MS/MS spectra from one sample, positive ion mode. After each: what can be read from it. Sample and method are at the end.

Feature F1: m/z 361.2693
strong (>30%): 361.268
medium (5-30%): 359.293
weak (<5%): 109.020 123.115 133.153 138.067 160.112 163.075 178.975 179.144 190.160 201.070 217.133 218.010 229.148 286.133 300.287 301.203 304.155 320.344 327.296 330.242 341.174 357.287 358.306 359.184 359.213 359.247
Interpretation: Tentative composition C21H38NaO3+. This ion alone may not settle the call. tR 618 s.

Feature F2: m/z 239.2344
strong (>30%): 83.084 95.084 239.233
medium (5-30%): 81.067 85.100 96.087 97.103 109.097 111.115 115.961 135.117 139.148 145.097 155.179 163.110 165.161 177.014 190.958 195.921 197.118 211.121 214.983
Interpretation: Likely formula C16H32O2 ([M+H-H2O]+, ion C16H31O+). Likely class: Fatty Acyls. This scan alone may not settle the call. (p = 0.89). tR 619 s.
Fragment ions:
m/z 83.084 C6H11+
m/z 85.100 C6H13+
m/z 95.084 C7H11+
m/z 111.115 C8H15+
m/z 139.148 C10H19+
m/z 155.179 C11H23+ (C5H8O lost)
m/z 165.161 C12H21+ (C4H10O lost)
m/z 239.233 precursor
Candidates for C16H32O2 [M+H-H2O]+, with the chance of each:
Palmitic acid, CCCCCCCCCCCCCCCC(=O)O 30%
1-hydroxyhexadecan-4-one, CCCCCCCCCCCCC(=O)CCCO 4%
other 66%

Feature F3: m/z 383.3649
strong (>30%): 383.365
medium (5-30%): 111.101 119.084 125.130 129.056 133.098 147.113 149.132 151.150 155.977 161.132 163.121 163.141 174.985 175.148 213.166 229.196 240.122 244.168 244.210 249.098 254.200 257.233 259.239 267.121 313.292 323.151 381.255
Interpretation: Tentative composition C28H47+. This scan alone may not settle the call. tR 657 s.

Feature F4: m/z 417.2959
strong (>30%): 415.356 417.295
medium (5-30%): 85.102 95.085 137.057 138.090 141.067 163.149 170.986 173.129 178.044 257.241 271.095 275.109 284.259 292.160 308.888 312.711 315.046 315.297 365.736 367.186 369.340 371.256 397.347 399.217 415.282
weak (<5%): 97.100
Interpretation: Small ions: 97.100 C7H13+, 95.085 C7H11+, 85.102 C6H13+. tR 684 s.

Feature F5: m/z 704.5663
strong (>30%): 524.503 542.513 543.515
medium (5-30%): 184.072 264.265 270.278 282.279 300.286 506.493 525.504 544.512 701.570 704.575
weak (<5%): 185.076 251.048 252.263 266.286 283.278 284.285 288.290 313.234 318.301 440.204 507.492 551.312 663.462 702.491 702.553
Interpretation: Likely formula C39H77NO9 ([M+H]+, ion C39H78NO9+). Likely class: Sphingolipids. (p = 0.90). tR 700 s.
Fragment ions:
m/z 264.265 C18H34N+
m/z 270.278 C17H36NO+
m/z 282.279 C18H36NO+
m/z 300.286 C18H38NO2+
m/z 506.493 C33H64NO2+
m/z 524.503 C33H66NO3+
m/z 542.513 C33H68NO4+

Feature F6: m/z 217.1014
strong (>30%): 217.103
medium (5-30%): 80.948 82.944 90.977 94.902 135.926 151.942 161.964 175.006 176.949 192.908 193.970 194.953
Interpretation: Likely inorganic or metal-containing ion. This scan alone may not settle the call. (p = 0.68). tR 707 s.

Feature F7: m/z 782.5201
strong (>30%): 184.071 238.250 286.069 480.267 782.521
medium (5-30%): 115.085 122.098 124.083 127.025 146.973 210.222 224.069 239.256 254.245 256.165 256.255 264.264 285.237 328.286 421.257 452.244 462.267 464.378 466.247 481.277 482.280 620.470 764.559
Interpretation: Mass differences fit C6H10O5 to 620.470. Small ions: 115.085 C5H11N2O+. tR 712 s.

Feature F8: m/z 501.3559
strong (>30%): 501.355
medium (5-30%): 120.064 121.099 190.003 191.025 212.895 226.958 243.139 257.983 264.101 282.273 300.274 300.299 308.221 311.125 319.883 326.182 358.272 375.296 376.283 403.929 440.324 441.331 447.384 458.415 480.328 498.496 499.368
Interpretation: Mass differences fit C2H4O2 to 441.331. Small ions: 120.064 C4H10NO3+. tR 721 s.

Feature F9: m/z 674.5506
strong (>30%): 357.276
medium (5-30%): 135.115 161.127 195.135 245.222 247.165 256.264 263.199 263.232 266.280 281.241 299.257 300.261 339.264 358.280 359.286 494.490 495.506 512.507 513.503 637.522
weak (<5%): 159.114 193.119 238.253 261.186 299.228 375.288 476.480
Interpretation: Tentatively the lipid HexCer 32:0;O2 (C38H75NO8, [M+H]+). (p = 0.58). tR 723 s.
Fragment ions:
m/z 135.115 C10H15+
m/z 193.119 C12H17O2+
m/z 195.135 C12H19O2+
m/z 245.222 C18H29+
m/z 247.165 C16H23O2+
m/z 263.199 C17H27O2+
m/z 263.232 C18H31O+
m/z 266.280 C18H36N+
m/z 299.257 C18H35O3+
m/z 339.264 C24H35O+
m/z 357.276 C24H37O2+
m/z 476.480 C32H62NO+
m/z 494.490 C32H64NO2+
m/z 495.506 C33H67O2+
m/z 513.503 C36H65O+

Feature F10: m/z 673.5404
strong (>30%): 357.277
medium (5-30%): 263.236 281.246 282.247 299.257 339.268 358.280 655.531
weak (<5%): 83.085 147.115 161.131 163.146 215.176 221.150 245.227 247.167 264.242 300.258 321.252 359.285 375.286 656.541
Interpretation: [M+H]+ of C42H72O6; probably CCCCCCCCC=CCCCCCCCC(=O)OC1CCC2(C)C(C1)CC(O)C1C2CC(O)C2(C)C(C(C)CCC(=O)O)CCC12 or a near isomer. Likely class: Steroids and steroid derivatives. (p = 0.78). tR 725 s.
Fragment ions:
m/z 263.236 C18H31O+
m/z 281.246 C18H33O2+
m/z 299.257 C18H35O3+
m/z 339.268 C24H35O+
m/z 357.277 C24H37O2+

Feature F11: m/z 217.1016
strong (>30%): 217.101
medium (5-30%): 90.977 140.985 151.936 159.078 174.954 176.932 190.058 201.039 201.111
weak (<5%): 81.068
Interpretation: Likely inorganic or metal-containing ion. This scan alone may not settle the call. (p = 0.65). tR 748 s.

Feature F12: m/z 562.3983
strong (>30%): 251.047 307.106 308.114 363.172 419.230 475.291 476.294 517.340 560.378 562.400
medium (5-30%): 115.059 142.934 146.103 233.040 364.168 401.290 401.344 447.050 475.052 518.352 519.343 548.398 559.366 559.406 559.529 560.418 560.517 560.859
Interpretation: Mass differences fit C2H7N to 517.340. tR 749 s.

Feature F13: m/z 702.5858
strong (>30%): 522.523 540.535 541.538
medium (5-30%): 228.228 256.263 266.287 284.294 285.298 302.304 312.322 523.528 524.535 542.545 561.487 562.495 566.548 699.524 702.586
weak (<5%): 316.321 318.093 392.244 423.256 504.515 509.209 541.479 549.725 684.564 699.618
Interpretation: Likely the lipid HexCer 34:0;O2 (C40H79NO8, [M+H]+). (p = 0.82). tR 772 s.
Fragment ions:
m/z 256.263 C16H34NO+
m/z 284.294 C18H38NO+
m/z 302.304 C18H40NO2+
m/z 312.322 C20H42NO+
m/z 522.523 C34H68NO2+
m/z 524.535 C34H70NO2+
m/z 540.535 C34H70NO3+
m/z 541.479 C33H65O5+
m/z 542.545 C34H72NO3+
m/z 562.495 C32H68NO6+
m/z 566.548 C36H72NO3+
m/z 702.586 precursor

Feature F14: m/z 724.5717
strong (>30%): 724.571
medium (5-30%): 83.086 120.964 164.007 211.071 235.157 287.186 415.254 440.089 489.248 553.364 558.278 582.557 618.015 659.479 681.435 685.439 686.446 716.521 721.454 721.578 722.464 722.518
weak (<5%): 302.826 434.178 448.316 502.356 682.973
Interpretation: Tentative composition C40H79NNaO8+. This ion alone may not settle the call. tR 772 s.

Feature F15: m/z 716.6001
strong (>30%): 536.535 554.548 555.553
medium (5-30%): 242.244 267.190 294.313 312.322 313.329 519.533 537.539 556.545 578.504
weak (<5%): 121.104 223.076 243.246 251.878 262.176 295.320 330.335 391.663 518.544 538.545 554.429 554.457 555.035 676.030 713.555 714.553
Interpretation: Tentatively the lipid HexCer 35:0;O2 (C41H81NO8, [M+H]+). This scan alone may not settle the call. (p = 0.69). tR 787 s.
Fragment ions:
m/z 242.244 C15H32NO+
m/z 294.313 C20H40N+
m/z 312.322 C20H42NO+
m/z 536.535 C35H70NO2+
m/z 554.548 C35H72NO3+
m/z 556.545 C38H70NO+

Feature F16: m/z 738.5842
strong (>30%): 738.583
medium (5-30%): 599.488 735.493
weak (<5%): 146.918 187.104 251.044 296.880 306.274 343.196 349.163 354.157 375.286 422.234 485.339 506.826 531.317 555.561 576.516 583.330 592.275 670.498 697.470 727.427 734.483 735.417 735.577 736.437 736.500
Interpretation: Tentative composition C41H81NNaO8+. This ion alone may not settle the call. tR 793 s.

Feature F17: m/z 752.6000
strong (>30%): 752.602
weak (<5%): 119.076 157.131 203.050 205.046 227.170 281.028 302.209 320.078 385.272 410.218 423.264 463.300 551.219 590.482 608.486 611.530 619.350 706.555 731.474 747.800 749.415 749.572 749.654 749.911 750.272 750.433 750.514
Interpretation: Tentative composition C42H83NNaO8+. This ion alone may not settle the call. tR 818 s.

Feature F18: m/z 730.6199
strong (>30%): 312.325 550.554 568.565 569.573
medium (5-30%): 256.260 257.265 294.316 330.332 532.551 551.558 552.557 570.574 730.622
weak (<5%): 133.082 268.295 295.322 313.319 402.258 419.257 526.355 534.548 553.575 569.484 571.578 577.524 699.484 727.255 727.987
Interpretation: Likely the lipid HexCer 36:0;O2 (C42H83NO8, [M+H]+). (p = 0.75). tR 818 s.
Fragment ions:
m/z 256.260 C16H34NO+
m/z 312.325 C20H42NO+
m/z 330.332 C20H44NO2+
m/z 550.554 C36H72NO2+
m/z 568.565 C36H74NO3+

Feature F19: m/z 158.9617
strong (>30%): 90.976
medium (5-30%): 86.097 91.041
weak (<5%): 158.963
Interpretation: Probably not a sample metabolite as such: salt cluster ion, C2H2O4Na3+. This scan alone may not settle the call. (p = 0.92). tR 854 s.

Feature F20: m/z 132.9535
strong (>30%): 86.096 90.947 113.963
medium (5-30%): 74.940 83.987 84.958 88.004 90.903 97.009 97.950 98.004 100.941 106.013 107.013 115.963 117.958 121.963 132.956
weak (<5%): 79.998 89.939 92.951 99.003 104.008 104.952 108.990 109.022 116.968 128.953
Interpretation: Likely inorganic or metal-containing ion. (p = 0.80). tR 900 s.

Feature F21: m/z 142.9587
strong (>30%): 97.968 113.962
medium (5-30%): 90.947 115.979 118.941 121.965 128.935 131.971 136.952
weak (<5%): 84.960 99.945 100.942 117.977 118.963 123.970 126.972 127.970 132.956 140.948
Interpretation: Likely inorganic or metal-containing ion. (p = 0.80). tR 901 s.

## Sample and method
Sample origin: Mus musculus
Mass spectrometer: maXis
Preparation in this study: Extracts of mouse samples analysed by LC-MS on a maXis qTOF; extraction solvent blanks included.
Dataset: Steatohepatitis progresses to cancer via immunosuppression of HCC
